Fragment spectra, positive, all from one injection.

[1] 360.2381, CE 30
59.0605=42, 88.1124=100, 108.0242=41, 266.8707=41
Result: Tentative composition C18H34NO6+. This scan alone may not settle the call. Some main peaks are unassigned, so the spectrum may be mixed. The spectrum may be mixed. RT 17.7 min.

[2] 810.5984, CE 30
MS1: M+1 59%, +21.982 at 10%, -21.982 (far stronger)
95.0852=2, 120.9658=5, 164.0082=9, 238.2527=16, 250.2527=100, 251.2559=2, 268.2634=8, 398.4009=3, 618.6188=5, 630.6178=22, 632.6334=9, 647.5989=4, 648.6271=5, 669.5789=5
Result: Likely the lipid PE 39:1 (C44H86NO8P, [M+Na]+). Another ion of the same compound would help confirm this. (p = 0.85). RT 17.7 min.
Peaks:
164.0082 C2H8NNaO4P+
238.2527 C16H32N+
250.2527 C17H32N+
268.2634 C17H34NO+
630.6178 C42H80NO2+ (loss of C2H6NaO6P)
632.6334 C42H82NO2+ (loss of C2H4NaO6P)
648.6271 C42H82NO3+ (loss of C2H4NaO5P)
669.5789 C42H78NaO4+ (loss of C2H8NO4P)

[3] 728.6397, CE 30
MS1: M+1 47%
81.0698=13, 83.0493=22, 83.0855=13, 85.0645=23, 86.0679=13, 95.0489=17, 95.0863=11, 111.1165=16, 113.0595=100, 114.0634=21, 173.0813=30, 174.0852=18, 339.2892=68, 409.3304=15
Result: Tentative composition C43H86NO7+. This scan alone may not settle the call. (p = 0.79). RT 17.7 min.
Peaks:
81.0698 C6H9+
83.0493 C5H7O+
83.0855 C6H11+
85.0645 C5H9O+
95.0489 C6H7O+
95.0863 C7H11+
111.1165 C8H15+
113.0595 C6H9O2+
173.0813 C8H13O4+
339.2892 C21H39O3+

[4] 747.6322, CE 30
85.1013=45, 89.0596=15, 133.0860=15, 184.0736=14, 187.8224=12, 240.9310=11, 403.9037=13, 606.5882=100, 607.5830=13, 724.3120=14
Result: Small ions: 133.0860 C6H13O3+, 89.0596 C4H9O2+, 85.1013 C6H13+. The spectrum may be mixed. RT 17.7 min.

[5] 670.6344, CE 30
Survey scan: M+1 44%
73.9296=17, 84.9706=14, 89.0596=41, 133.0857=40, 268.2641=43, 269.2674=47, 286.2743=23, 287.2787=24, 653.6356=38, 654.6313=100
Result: Ion formula C41H84NO5+; adduct and structure open. This scan alone may not settle the call. Some main peaks are unassigned, so the spectrum may be mixed. RT 17.7 min.

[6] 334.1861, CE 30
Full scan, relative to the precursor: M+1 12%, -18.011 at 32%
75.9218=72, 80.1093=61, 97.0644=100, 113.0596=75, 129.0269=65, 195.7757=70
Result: Ion formula C15H28NO7+; adduct and structure open. This scan alone may not settle the call. RT 17.7 min.

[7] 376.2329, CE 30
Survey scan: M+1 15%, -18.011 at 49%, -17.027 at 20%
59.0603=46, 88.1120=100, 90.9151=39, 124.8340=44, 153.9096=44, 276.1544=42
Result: Tentative composition C18H34NO7+. This scan alone may not settle the call. Some main peaks are unassigned, so the spectrum may be mixed. RT 17.7 min.

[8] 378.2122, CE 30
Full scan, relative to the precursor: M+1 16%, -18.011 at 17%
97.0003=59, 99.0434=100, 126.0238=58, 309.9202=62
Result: Tentative composition C17H32NO8+. This scan alone may not settle the call. Some main peaks are unassigned, so the spectrum may be mixed. RT 17.7 min.

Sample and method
Source: Caenorhabditis elegans
Instrument: Thermo Orbitrap ID-X Tribrid
Genotype: wild type
Method: positive mode lipidomics, C18
Medium: NGM plates with OP50, 51 mM NaCl
Time: day 1 adult
Material: whole worms (day 1 adults)
This injection: sample source: C.Elegans tissue
Project: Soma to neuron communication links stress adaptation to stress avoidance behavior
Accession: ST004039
